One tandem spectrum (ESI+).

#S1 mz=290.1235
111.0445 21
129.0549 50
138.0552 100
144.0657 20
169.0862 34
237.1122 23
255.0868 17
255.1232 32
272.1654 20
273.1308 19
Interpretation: Best ion formula, uncertain: C12H20NO7+. Estimated probability 0.83. Eluted at 3.1 min.
Peak assignments: 255.0868 = C12H15O6+ (H2O + NH3 lost); 169.0862 = C9H13O3+; 144.0657 = C6H10NO3+; 138.0552 = C7H8NO2+; 129.0549 = C6H9O3+; 111.0445 = C6H7O2+
Possible structures (probability): CC(=O)N(C(=O)C1CC1)C1C(O)OC(CO)C(O)C1O as [M+H]+ (in silico) 8%; O=C(O)CCCCC(=O)NC1C(O)OC(CO)C(O)C1O as [M+H-H2O]+ (in silico) 4%; C=C(C)C(=O)OCC1OC(O)C(NC(C)=O)C(O)C1O as [M+H]+ 3%; something else 85%

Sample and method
Source given for the study: environmental samples
Instrument: Q Exactive
Sample: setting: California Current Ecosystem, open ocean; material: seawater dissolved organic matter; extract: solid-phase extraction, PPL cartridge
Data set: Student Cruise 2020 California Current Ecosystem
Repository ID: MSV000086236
